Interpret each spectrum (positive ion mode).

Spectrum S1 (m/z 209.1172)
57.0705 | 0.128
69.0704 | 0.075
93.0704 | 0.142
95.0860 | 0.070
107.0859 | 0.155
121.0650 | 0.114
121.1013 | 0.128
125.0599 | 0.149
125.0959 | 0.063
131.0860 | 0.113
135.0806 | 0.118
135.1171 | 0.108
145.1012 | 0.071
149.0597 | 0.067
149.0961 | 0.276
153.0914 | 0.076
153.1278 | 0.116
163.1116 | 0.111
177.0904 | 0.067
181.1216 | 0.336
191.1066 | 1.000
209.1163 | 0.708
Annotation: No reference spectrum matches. No formula scored well. Mass differences fit H2O to 191.1066, CO to 181.1216, CH2O2 to 163.1116, C2H4O2 to 149.0961. Small ions: 153.1278 C10H17O+, 153.0914 C9H13O2+, 149.0961 C10H13O+, 145.1012 C11H13+, 135.1171 C10H15+, 135.0806 C9H11O+, 131.0860 C10H11+, 125.0599 C7H9O2+, 121.1013 C9H13+, 121.0650 C8H9O+, 107.0859 C8H11+, 95.0860 C7H11+, 93.0704 C7H9+, 69.0704 C5H9+. It comes off at 543 s.

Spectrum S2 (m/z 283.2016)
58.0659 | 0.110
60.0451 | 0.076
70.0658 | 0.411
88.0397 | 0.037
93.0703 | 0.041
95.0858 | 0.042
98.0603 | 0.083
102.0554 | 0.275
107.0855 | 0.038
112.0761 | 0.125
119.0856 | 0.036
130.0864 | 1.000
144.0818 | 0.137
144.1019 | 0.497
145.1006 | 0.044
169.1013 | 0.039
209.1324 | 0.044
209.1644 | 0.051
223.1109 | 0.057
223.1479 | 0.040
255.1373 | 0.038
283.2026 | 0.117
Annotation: Ion formula probably C15H27N2O3+. It comes off at 543 s.
Peak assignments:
- 58.0659 C3H8N+
- 60.0451 C2H6NO+
- 70.0658 C4H8N+
- 93.0703 C7H9+
- 95.0858 C7H11+
- 98.0603 C5H8NO+
- 102.0554 C4H8NO2+
- 112.0761 C6H10NO+
- 130.0864 C6H12NO2+
- 144.0818 C10H10N+
- 144.1019 C7H14NO2+
- 145.1006 C11H13+
- 283.2026 precursor

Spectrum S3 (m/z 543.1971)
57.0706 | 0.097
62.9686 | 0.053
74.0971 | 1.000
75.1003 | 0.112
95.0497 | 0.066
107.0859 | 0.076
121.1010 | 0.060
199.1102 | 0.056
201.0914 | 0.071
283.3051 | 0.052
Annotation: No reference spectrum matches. No formula scored well. Small ions: 107.0859 C8H11+, 95.0497 C6H7O+, 74.0971 C4H12N+. It comes off at 545 s.

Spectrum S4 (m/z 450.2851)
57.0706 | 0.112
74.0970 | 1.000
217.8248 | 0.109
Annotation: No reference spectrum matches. Candidate ion formulas, none certain: C25H40NO6+ (score 0.42, explains 53%). Small ions: 74.0970 C4H12N+. It comes off at 546 s.

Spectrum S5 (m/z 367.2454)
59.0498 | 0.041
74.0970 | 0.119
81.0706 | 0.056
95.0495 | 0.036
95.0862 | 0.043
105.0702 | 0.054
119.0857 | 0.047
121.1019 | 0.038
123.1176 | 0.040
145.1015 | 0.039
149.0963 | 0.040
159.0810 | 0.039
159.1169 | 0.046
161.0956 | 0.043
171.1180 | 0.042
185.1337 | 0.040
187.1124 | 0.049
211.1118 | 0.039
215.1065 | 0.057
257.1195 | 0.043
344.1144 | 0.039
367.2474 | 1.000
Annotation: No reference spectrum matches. No formula scored well. Small ions: 159.1169 C12H15+, 149.0963 C10H13O+, 145.1015 C11H13+, 123.1176 C9H15+, 121.1019 C9H13+, 119.0857 C9H11+, 105.0702 C8H9+, 95.0862 C7H11+, 95.0495 C6H7O+, 74.0970 C4H12N+. It comes off at 548 s.

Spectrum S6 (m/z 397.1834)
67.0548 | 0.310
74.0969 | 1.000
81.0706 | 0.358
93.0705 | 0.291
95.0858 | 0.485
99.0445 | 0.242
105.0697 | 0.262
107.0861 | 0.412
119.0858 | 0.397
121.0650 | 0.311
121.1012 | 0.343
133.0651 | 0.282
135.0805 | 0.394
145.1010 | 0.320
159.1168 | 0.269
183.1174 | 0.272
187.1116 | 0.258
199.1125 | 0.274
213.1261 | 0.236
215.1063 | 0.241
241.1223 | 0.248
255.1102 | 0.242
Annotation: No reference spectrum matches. No formula scored well. Small ions: 159.1168 C12H15+, 135.0805 C9H11O+, 121.1012 C9H13+, 121.0650 C8H9O+, 119.0858 C9H11+, 107.0861 C8H11+, 105.0697 C8H9+, 99.0445 C5H7O2+, 95.0858 C7H11+, 93.0705 C7H9+, 74.0969 C4H12N+, 67.0548 C5H7+. It comes off at 548 s.

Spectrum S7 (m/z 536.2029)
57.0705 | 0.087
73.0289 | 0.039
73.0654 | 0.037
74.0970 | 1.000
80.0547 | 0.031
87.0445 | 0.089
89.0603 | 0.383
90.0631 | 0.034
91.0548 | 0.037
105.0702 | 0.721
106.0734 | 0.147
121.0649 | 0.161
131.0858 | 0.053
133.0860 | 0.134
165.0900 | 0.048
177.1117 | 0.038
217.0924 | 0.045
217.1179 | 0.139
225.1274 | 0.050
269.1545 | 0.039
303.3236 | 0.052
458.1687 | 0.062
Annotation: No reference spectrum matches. Candidate ion formulas, none certain: C28H30N3O8+ (score 0.44, explains 83%). Small ions: 133.0860 C6H13O3+, 131.0858 C10H11+, 121.0649 C8H9O+, 105.0702 C8H9+, 89.0603 C4H9O2+, 87.0445 C4H7O2+, 74.0970 C4H12N+, 57.0705 C4H9+. Often a marker: 89.0603 (polyethylene glycol unit); isomers are possible. It comes off at 548 s.

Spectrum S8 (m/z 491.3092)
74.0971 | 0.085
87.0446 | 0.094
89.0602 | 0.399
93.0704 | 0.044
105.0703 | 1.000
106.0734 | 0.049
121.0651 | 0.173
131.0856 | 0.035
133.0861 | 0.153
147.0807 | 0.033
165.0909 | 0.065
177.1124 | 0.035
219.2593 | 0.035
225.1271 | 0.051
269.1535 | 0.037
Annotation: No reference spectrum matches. No formula scored well. Small ions: 133.0861 C6H13O3+, 121.0651 C8H9O+, 105.0703 C8H9+, 89.0602 C4H9O2+, 87.0446 C4H7O2+, 74.0971 C4H12N+. Often a marker: 133.0861 (polyethylene glycol unit), 89.0602 (polyethylene glycol unit); isomers are possible. It comes off at 549 s.

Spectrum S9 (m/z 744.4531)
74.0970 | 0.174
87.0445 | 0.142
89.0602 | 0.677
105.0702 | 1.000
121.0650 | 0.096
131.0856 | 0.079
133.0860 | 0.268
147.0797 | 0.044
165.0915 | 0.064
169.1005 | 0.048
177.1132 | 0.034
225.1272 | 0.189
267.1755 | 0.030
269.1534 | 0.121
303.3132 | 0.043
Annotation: C38H66NO13+; most likely C38H62O13 as [M+NH4]+. No structure assigned. It comes off at 550 s.
Peak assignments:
- 87.0445 C4H7O2+
- 89.0602 C4H9O2+
- 105.0702 C8H9+
- 121.0650 C8H9O+
- 131.0856 C10H11+
- 133.0860 C6H13O3+
- 165.0915 C10H13O2+
- 225.1272 C16H17O+
- 269.1534 C18H21O2+
Candidates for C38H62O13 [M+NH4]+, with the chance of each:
- CC(c1ccccc1)c1ccc(OCCOCCOCCOCCOCCOCCOCCOCCOCCOCCOCCOCCO)cc1 (in silico) (0.13)
- OCCOCCOCCOCCOCCOCCOCCOCCOCCOCCOCCOCCOc1ccc(CCc2ccccc2)cc1 (in silico) (0.04)
- not listed (0.83)

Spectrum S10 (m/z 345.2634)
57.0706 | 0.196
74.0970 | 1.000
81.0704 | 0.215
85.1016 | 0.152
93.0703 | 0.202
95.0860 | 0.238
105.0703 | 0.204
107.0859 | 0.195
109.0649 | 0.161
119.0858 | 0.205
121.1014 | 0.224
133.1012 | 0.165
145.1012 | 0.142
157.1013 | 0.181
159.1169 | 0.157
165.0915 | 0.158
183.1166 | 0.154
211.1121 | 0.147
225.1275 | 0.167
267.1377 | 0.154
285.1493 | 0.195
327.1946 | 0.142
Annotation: Ion formula probably C19H37O5+. This ion alone may not settle the call. It comes off at 551 s.
Peak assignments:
- 57.0706 C4H9+
- 81.0704 C6H9+
- 85.1016 C6H13+
- 93.0703 C7H9+
- 95.0860 C7H11+
- 105.0703 C8H9+
- 107.0859 C8H11+
- 109.0649 C7H9O+
- 119.0858 C9H11+
- 121.1014 C9H13+
- 133.1012 C10H13+
- 145.1012 C11H13+
- 157.1013 C12H13+
- 159.1169 C12H15+
- 165.0915 C10H13O2+
- 183.1166 C14H15+

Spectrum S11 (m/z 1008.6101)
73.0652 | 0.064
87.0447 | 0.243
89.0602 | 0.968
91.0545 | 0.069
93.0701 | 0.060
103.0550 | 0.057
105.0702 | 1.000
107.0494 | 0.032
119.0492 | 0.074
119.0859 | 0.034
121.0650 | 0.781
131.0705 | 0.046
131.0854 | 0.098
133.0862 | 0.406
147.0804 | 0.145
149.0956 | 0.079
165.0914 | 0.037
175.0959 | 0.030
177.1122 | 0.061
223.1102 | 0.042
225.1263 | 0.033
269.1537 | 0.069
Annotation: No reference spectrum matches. No formula scored well. Small ions: 147.0804 C10H11O+, 133.0862 C6H13O3+, 131.0854 C10H11+, 121.0650 C8H9O+, 119.0492 C8H7O+, 105.0702 C8H9+, 103.0550 C8H7+, 93.0701 C7H9+, 91.0545 C7H7+, 89.0602 C4H9O2+, 87.0447 C4H7O2+, 73.0652 C4H9O+. Often a marker: 133.0862 (polyethylene glycol unit), 89.0602 (polyethylene glycol unit); isomers are possible. It comes off at 553 s.

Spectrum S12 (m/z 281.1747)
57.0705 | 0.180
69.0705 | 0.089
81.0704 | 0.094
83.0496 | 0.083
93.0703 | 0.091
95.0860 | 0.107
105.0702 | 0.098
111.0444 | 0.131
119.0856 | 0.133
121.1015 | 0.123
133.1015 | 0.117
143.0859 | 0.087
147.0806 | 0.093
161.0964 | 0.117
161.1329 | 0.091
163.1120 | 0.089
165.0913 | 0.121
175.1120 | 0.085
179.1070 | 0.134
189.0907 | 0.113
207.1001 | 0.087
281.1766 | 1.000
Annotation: C16H25O4+; most likely C16H24O4 as [M+H]+. No structure assigned. It comes off at 558 s.
Peak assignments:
- 57.0705 C4H9+
- 69.0705 C5H9+
- 81.0704 C6H9+
- 83.0496 C5H7O+
- 93.0703 C7H9+
- 95.0860 C7H11+
- 105.0702 C8H9+
- 111.0444 C6H7O2+
- 119.0856 C9H11+
- 121.1015 C9H13+
- 133.1015 C10H13+
- 143.0859 C11H11+
- 147.0806 C10H11O+
- 161.0964 C11H13O+
- 161.1329 C12H17+
- 163.1120 C11H15O+
- 165.0913 C10H13O2+
- 175.1120 C12H15O+
- 179.1070 C11H15O2+
- 281.1766 precursor

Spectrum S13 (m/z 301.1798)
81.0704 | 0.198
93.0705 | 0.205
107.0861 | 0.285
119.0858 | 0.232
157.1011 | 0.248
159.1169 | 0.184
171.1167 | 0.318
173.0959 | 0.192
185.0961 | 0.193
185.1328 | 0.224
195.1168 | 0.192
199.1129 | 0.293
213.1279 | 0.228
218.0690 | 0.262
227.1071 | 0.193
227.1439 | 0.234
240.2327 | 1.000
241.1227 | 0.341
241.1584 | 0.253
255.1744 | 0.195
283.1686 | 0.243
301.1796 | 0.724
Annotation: Composition C19H25O3+; not identified further. It comes off at 561 s.
Peak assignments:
- 81.0704 C6H9+
- 93.0705 C7H9+
- 107.0861 C8H11+
- 119.0858 C9H11+
- 157.1011 C12H13+
- 159.1169 C12H15+
- 171.1167 C13H15+
- 173.0959 C12H13O+
- 185.0961 C13H13O+
- 185.1328 C14H17+
- 195.1168 C15H15+
- 199.1129 C14H15O+
- 213.1279 C15H17O+ (loss of C4H8O2)
- 227.1071 C15H15O2+ (loss of C4H10O)
- 227.1439 C16H19O+ (loss of C3H6O2)
- 241.1227 C16H17O2+ (loss of C3H8O)
- 241.1584 C17H21O+ (loss of C2H4O2)
- 255.1744 C18H23O+ (loss of CH2O2)
- 301.1796 precursor

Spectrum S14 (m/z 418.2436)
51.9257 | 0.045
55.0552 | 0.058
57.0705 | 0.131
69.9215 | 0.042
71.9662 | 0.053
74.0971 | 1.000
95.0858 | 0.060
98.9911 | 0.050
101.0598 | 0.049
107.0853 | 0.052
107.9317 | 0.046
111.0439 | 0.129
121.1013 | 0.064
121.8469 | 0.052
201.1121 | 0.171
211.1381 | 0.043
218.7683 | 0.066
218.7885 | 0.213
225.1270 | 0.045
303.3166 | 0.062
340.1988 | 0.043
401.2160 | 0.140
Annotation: Composition C20H36NO8+; not identified further. A better scan would help confirm this. It comes off at 562 s.
Peak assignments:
- 55.0552 C4H7+
- 57.0705 C4H9+
- 95.0858 C7H11+
- 101.0598 C5H9O2+
- 107.0853 C8H11+
- 111.0439 C6H7O2+
- 121.1013 C9H13+
- 201.1121 C10H17O4+
- 225.1270 C16H17O+

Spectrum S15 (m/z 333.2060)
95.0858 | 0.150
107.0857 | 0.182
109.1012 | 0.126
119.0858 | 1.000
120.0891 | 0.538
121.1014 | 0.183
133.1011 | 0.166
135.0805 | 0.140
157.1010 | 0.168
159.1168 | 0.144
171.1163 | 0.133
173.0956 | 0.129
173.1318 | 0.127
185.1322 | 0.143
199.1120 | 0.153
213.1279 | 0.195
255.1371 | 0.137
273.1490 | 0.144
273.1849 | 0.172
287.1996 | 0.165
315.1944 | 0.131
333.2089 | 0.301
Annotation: C20H29O4+; most likely C20H28O4 as [M+H]+. No structure assigned. It comes off at 562 s.
Peak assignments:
- 95.0858 C7H11+
- 107.0857 C8H11+
- 109.1012 C8H13+
- 119.0858 C9H11+
- 121.1014 C9H13+
- 133.1011 C10H13+
- 135.0805 C9H11O+
- 157.1010 C12H13+
- 159.1168 C12H15+
- 171.1163 C13H15+
- 173.0956 C12H13O+
- 185.1322 C14H17+
- 199.1120 C14H15O+
- 213.1279 C15H17O+
- 273.1490 C17H21O3+ (loss of C3H8O)
- 273.1849 C18H25O2+ (loss of C2H4O2)
- 333.2089 precursor

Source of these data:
Source given for the study: environmental samples
Mass spectrometer: Q Exactive HF
Preparation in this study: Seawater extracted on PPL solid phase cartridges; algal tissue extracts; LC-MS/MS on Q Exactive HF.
Sample: water position: Benthos; material: seawater dissolved organic matter; extract: PPL solid phase extraction; setting: kelp forest site 2
Dataset: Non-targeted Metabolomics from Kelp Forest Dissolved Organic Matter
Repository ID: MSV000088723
